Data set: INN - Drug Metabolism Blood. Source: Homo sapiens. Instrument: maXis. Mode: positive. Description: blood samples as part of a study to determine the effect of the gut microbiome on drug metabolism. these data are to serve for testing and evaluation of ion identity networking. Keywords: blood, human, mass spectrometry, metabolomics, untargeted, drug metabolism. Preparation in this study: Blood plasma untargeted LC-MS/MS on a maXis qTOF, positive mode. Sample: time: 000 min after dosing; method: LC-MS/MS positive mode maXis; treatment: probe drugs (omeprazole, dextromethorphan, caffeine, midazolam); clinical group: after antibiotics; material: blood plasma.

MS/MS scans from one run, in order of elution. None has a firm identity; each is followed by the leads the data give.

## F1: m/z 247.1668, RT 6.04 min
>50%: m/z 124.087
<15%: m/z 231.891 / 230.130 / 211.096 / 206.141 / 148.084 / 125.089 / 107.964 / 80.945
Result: Tentative composition C12H19N6+.
Annotated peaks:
m/z 124.087 C6H10N3+
m/z 206.141 C10H16N5+

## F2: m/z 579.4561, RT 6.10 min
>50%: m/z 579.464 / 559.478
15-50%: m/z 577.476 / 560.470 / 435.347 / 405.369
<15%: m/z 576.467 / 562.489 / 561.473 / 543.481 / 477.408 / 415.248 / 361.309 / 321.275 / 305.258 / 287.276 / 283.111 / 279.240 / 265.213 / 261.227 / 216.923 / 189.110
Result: Losses from the precursor: HCl to 543.481. No formula scored well. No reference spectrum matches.

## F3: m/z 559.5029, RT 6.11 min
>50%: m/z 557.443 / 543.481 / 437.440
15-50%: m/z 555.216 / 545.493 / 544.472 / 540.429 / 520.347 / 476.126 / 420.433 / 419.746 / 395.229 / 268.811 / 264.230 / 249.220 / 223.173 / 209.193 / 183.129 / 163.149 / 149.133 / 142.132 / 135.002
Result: Small ions: 163.149 C12H19+, 149.133 C11H17+, 142.132 C7H16N3+. No formula scored well. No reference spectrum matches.
